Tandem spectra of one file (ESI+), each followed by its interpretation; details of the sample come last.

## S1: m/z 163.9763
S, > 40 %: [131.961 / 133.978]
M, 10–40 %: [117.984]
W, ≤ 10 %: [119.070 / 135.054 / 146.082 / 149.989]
Reads as inorganic or metal-containing ion. This scan alone may not settle the call. (p = 0.68). RT 0.4 min.

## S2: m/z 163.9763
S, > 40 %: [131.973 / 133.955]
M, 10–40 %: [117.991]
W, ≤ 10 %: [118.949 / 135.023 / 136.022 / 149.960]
Reads as inorganic or metal-containing ion. This scan alone may not settle the call. (p = 0.78). RT 0.3 min.

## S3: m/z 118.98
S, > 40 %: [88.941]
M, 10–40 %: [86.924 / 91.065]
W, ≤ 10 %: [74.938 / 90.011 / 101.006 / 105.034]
Reads as inorganic or metal-containing ion. This scan alone may not settle the call. (p = 0.78). RT 0.3 min.

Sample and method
Instrument: LTQ Orbitrap Velos (Thermo Scientific)
Study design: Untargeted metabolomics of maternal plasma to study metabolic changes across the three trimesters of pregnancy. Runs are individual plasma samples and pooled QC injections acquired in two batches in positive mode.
Run type: pooled QC
Data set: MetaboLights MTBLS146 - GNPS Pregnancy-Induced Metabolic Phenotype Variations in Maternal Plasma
Keywords: Homo sapiens
